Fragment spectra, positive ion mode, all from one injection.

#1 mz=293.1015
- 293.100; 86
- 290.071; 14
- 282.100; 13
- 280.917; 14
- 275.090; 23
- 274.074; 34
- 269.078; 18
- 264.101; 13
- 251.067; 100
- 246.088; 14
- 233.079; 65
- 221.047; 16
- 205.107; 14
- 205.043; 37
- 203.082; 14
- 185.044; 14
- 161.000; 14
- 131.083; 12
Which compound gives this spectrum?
Best ion formula, uncertain: C15H17O6+. Much of the strong signal is not assigned to this ion. RT = 3.3 min

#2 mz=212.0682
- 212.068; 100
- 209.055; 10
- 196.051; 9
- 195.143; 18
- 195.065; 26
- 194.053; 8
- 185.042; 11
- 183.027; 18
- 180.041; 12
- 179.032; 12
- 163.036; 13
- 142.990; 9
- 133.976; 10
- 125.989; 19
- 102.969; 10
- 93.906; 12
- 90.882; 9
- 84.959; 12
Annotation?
The ion is C11H11NNaO2+. Another ion of the same compound would help confirm this. RT = 3.5 min

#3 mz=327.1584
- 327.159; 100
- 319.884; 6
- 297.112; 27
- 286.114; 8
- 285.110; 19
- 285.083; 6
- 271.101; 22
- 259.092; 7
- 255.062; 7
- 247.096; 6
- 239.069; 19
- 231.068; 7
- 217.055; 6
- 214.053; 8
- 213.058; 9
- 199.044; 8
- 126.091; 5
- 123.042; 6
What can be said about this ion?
Best ion formula, uncertain: C20H23O4+. RT = 3.4 min

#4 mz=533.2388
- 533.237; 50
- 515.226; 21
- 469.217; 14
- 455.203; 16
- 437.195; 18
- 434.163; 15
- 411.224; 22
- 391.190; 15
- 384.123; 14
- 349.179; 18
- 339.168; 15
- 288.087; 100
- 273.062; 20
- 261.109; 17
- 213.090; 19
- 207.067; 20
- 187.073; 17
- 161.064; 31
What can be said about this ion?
Best ion formula, uncertain: C29H33N4O6+. RT = 3.6 min.
Annotated peaks: 533.237 C29H33N4O6+ precursor | 515.226 C29H31N4O5+ loss of H2O | 384.123 C24H18NO4+ | 349.179 C23H25O3+ | 339.168 C20H23N2O3+ | 288.087 C15H14NO5+ | 273.062 C12H9N4O4+ | 213.090 C14H13O2+ | 207.067 C12H7N4+

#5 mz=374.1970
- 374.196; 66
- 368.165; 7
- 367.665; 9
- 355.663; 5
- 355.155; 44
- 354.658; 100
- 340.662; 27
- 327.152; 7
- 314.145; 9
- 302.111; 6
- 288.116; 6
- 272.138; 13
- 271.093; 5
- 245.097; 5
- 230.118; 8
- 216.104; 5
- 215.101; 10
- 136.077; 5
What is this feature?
The ion is C21H28NO5+. This scan alone may not settle the call. Much of the strong signal is not assigned to this ion. RT = 3.6 min

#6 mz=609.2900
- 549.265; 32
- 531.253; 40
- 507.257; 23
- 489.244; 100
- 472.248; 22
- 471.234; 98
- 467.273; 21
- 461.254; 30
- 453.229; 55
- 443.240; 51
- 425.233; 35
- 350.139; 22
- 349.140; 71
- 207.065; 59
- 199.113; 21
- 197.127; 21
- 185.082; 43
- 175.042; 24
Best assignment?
Best ion formula, uncertain: C31H45O12+. RT = 3.4 min.
Annotated peaks: 549.265 C29H41O10+ loss of C2H4O2 | 531.253 C29H39O9+ loss of C2H6O3 | 507.257 C27H39O9+ | 489.244 C27H37O8+ | 471.234 C27H35O7+ | 453.229 C20H37O11+ | 443.240 C26H35O6+ | 207.065 C11H11O4+

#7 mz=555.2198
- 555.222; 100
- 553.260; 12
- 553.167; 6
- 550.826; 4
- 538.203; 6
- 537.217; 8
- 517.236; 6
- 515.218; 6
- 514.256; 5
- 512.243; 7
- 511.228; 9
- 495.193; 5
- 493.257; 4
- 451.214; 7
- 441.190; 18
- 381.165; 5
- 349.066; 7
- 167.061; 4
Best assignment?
Best ion formula, uncertain: C28H36NaO10+. RT = 3.5 min

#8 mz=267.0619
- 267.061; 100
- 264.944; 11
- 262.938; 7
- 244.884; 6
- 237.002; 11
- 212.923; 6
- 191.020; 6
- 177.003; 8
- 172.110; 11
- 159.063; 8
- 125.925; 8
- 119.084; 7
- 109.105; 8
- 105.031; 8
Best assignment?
The ion is C14H12NaO4+. Another ion of the same compound would help confirm this. RT = 3.4 min

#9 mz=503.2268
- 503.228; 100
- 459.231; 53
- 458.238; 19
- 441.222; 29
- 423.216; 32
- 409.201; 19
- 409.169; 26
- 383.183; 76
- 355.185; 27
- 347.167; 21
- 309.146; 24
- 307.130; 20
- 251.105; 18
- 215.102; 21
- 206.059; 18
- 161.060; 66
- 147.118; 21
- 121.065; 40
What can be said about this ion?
Best ion formula, uncertain: C27H35O9+. RT = 3.4 min.
Chance of each structure for C27H34O9 [M+H]+: Cyclocalamin, COC(=O)CC1OC(C)(C)C2C(=O)C(O)C3(C)C(CCC4(C)C(c5ccoc5)OC(=O)C5OC543)C12C, p=0.15 | Isocyclocalamin, COC(=O)CC1OC(C)(C)C2C(O)C(=O)C3(C)C(CCC4(C)C(c5ccoc5)OC(=O)C5OC543)C12C, p=0.13 | COC(=O)CC(O)C12COC(C)(C)C1CC(=O)C1(C)C2CCC2(C)C(c3ccoc3)OC(=O)C3OC321, p=0.04 | other, p=0.68
Annotated peaks: 503.228 C27H35O9+ precursor | 423.216 C26H31O5+ loss of CH4O4 | 409.201 C25H29O5+ loss of C2H6O4 | 383.183 C23H27O5+ | 347.167 C16H27O8+ | 309.146 C20H21O3+ | 307.130 C20H19O3+ | 251.105 C17H15O2+ | 161.060 C10H9O2+ | 121.065 C8H9O+

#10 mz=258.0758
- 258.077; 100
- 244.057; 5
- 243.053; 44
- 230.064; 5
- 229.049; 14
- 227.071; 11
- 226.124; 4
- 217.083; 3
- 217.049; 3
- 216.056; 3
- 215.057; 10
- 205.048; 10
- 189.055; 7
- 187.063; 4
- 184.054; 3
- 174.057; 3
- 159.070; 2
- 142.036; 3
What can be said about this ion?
Best ion formula, uncertain: C14H12NO4+. RT = 3.7 min.
Annotated peaks: 258.077 C14H12NO4+ precursor | 229.049 C13H9O4+ loss of CH3N | 217.049 C12H9O4+ loss of C2H3N | 205.048 C11H9O4+ loss of C3H3N | 189.055 C11H9O3+ loss of C3H3NO

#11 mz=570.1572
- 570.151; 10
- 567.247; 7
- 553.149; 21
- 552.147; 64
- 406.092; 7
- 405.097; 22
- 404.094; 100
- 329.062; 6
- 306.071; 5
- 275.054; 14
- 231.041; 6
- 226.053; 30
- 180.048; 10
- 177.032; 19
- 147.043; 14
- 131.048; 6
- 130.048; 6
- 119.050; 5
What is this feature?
Mass differences fit H2O to 552.147. Formula candidates: C32H28NO7S+, score 0.14. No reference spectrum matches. RT = 3.4 min

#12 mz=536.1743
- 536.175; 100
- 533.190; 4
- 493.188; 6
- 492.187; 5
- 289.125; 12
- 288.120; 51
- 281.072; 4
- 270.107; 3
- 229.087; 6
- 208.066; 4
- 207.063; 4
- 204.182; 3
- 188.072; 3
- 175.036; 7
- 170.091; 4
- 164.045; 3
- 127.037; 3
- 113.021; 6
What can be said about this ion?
Best ion formula, uncertain: C23H31NNaO12+. This scan alone may not settle the call. RT = 3.3 min.
Annotated peaks: 536.175 C23H31NNaO12+ precursor | 188.072 C11H10NO2+ | 175.036 C8H8NaO3+ | 127.037 C4H8NaO3+ | 113.021 C3H6NaO3+

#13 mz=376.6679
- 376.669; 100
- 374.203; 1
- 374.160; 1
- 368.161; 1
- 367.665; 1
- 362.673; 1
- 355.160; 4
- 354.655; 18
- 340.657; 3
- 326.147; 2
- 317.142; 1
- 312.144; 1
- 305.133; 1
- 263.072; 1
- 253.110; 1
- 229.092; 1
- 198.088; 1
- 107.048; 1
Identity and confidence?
Reads as inorganic or metal-containing ion. This scan alone may not settle the call. RT = 3.6 min

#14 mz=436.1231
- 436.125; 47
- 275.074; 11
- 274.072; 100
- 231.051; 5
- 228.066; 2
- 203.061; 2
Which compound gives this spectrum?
C20H22NO10+; most likely C20H21NO10 as [M+H]+. No structure assigned. RT = 3.5 min.
Annotated peaks: 436.125 C20H22NO10+ precursor | 274.072 C14H12NO5+

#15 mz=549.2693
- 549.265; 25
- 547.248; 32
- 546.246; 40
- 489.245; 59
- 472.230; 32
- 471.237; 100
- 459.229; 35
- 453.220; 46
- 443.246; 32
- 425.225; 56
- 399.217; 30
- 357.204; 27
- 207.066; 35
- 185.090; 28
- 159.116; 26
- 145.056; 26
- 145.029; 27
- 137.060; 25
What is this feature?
Best ion formula, uncertain: C29H41O10+. RT = 3.3 min.
Annotated peaks: 549.265 C29H41O10+ precursor | 489.245 C27H37O8+ loss of C2H4O2 | 471.237 C27H35O7+ loss of C2H6O3 | 399.217 C24H31O5+ | 357.204 C22H29O4+ | 207.066 C11H11O4+ | 159.116 C12H15+ | 145.029 C9H5O2+ | 137.060 C8H9O2+

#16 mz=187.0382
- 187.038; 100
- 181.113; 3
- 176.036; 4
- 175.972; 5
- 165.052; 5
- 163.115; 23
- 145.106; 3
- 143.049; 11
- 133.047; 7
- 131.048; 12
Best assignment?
Best ion formula, uncertain: C11H7O3+. RT = 3.7 min

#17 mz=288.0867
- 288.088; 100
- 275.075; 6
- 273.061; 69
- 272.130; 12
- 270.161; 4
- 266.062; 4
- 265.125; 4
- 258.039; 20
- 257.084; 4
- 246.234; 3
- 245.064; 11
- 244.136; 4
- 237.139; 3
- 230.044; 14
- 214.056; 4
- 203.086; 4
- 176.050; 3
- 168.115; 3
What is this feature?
C15H14NO5+; most likely C15H13NO5 as [M+H]+. No structure assigned. RT = 3.6 min.
Chance of each structure for C15H13NO5 [M+H]+: Citrusinine II, COc1c(O)cc(O)c2c(=O)c3cccc(O)c3n(C)c12, p=0.09 | methyl 4,9-dimethoxyfuro[2,3-g]isoquinoline-2-carboxylate, COC(=O)c1cc2c(OC)c3cnccc3c(OC)c2o1, p=0.05 | Grandisine III, COc1c(O)ccc2c(=O)c3c(O)cc(O)cc3n(C)c12, p=0.05 | other, p=0.81
Annotated peaks: 288.088 C15H14NO5+ precursor | 258.039 C13H8NO5+ loss of C2H6 | 230.044 C12H8NO4+ loss of C3H6O

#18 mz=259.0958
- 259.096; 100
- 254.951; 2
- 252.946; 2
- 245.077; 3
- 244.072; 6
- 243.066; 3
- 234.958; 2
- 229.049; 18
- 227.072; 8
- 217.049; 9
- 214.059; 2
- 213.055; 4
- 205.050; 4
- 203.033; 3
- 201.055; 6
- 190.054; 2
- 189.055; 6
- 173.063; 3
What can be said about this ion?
C15H15O4+; most likely C15H14O4 as [M+H]+. No structure assigned. RT = 3.3 min.
Chance of each structure for C15H14O4 [M+H]+: Xanthoxyletin, COc1c2c(cc3oc(=O)ccc13)OC(C)(C)C=C2, p=0.24 | 5-Methoxyseselin, COc1cc2c(c3oc(=O)ccc13)C=CC(C)(C)O2, p=0.07 | other, p=0.69
Annotated peaks: 259.096 C15H15O4+ precursor | 243.066 C14H11O4+ loss of CH4 | 229.049 C13H9O4+ loss of C2H6 | 217.049 C12H9O4+ loss of C3H6 | 213.055 C13H9O3+ loss of C2H6O | 205.050 C11H9O4+ loss of C4H6 | 203.033 C11H7O4+ loss of C4H8 | 201.055 C12H9O3+ loss of C3H6O | 189.055 C11H9O3+ loss of C4H6O

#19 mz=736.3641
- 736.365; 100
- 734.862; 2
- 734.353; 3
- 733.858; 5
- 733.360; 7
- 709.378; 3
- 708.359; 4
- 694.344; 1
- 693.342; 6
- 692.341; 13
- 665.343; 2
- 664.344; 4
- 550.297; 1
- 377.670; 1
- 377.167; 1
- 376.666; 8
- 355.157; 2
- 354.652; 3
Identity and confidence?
C35H51N7NaO9+; most likely C35H51N7O9 as [M+Na]+. No structure assigned. RT = 3.6 min

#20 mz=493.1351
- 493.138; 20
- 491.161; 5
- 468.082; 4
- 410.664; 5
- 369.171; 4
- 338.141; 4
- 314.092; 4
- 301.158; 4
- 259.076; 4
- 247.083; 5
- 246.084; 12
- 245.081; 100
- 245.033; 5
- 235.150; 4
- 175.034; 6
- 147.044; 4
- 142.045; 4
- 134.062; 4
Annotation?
Best ion formula, uncertain: C23H25O12+. RT = 3.7 min.
Annotated peaks: 245.081 C14H13O4+ | 147.044 C9H7O2+

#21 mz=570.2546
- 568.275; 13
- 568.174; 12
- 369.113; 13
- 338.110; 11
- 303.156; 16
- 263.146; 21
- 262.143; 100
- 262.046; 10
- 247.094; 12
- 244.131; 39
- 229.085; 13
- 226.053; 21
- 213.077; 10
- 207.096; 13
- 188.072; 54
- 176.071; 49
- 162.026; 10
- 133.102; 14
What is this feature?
Best ion formula, uncertain: C27H40NO12+. RT = 3.4 min.
Annotated peaks: 338.110 C12H20NO10+ | 303.156 C18H23O4+ | 262.143 C15H20NO3+ | 247.094 C14H15O4+ | 244.131 C15H18NO2+ | 229.085 C14H13O3+ | 226.053 C6H12NO8+ | 176.071 C10H10NO2+ | 133.102 C10H13+

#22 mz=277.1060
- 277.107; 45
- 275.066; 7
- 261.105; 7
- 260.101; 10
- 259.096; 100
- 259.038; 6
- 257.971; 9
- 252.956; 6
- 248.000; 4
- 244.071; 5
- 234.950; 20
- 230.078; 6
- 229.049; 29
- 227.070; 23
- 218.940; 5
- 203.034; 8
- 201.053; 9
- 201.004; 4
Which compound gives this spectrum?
C15H17O5+; most likely C15H16O5 as [M+H]+. No structure assigned. This scan alone may not settle the call. RT = 3.5 min.
Annotated peaks: 277.107 C15H17O5+ precursor | 259.096 C15H15O4+ loss of H2O | 229.049 C13H9O4+ loss of C2H8O | 227.070 C14H11O3+ loss of CH6O2 | 203.034 C11H7O4+ loss of C4H10O | 201.053 C12H9O3+ loss of C3H8O2

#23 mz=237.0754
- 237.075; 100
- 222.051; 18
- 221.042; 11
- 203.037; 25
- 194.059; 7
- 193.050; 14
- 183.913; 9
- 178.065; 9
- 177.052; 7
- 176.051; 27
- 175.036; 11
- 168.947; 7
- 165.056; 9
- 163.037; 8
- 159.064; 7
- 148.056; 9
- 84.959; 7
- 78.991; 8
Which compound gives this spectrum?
C12H13O5+; most likely C12H12O5 as [M+H]+. No structure assigned. RT = 3.3 min

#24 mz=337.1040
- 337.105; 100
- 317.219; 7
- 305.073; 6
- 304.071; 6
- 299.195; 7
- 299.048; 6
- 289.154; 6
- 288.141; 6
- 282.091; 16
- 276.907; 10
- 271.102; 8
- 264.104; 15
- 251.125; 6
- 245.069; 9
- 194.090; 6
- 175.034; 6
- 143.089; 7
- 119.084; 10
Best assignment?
Best ion formula, uncertain: C20H17O5+. This scan alone may not settle the call. RT = 3.3 min

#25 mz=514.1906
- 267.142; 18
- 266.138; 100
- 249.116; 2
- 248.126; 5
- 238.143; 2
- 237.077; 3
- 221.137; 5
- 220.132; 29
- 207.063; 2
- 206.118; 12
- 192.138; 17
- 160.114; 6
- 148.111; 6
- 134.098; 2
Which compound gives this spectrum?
Best ion formula, uncertain: C23H32NO12+. Another ion of the same compound would help confirm this. RT = 3.3 min.
Annotated peaks: 266.138 C14H20NO4+ | 248.126 C14H18NO3+ | 220.132 C13H18NO2+ | 206.118 C12H16NO2+ | 192.138 C12H18NO+ | 148.111 C10H14N+

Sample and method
Sample origin: Citrus sinensis
MS platform: maXis 4G
Preparation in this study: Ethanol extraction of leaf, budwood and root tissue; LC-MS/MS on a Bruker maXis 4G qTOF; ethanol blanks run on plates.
Extract: ethanol
Disease rating: 3
Material: Roots
Setting: orchard grove
Health: Sick
Genotype: rootstock Swingle
Strain: Hamlin scion
Data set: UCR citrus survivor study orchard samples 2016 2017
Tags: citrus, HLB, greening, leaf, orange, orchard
